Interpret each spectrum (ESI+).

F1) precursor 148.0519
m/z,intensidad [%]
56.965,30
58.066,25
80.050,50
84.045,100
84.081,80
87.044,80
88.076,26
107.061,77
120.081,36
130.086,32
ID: By mass alone: 84.081 C5H10N+, 84.045 C4H6NO+. Commonly read as 84.081 (lysine or pipecolate immonium), 84.045 (glutamate or glutamine fragment), though other structures fit. Retention 5377 s.

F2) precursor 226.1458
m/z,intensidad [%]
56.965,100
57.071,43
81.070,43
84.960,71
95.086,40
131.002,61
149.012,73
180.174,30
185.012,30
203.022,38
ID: By mass alone: 81.070 C6H9+. Retention 5378 s.

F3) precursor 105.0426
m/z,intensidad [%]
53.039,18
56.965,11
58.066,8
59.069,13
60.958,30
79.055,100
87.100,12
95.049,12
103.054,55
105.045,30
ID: Not annotated. Retention 5378 s.

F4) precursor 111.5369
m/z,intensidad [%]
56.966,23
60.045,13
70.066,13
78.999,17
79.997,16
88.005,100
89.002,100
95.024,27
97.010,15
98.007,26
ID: No confident match or formula. Retention 5379 s.

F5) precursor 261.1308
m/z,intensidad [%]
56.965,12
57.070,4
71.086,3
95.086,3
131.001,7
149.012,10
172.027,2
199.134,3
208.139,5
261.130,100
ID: Best ion formula, uncertain: C10H22NaO6+. This spectrum alone may not be enough to confirm it. Retention 5381 s.

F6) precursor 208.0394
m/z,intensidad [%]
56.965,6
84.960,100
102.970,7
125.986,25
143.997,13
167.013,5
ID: Likely inorganic or metal-containing ion. Retention 5384 s.

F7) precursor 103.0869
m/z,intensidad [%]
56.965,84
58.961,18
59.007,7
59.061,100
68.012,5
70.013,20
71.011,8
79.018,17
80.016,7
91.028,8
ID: Best ion formula, uncertain: C4H11N2O+. This spectrum alone may not be enough to confirm it. Much of the strong signal is not assigned to this ion. Retention 5385 s.

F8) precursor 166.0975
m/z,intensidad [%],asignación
56.965,5,
84.960,4,
120.081,18,
124.087,100,C6H10N3+
125.071,6,C6H9N2O+
142.967,5,
166.097,21,precursor
ID: Ion C8H12N3O+, likely [M+H]+ of C8H11N3O; structure open. Class: Organonitrogen compounds. Retention 5386 s.

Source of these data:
Mass spectrometer: Q Exactive Plus
Sample metadata: run type: blank
Project: acute stage Chagas disease carnitine treatment, large intestine (negative mode)
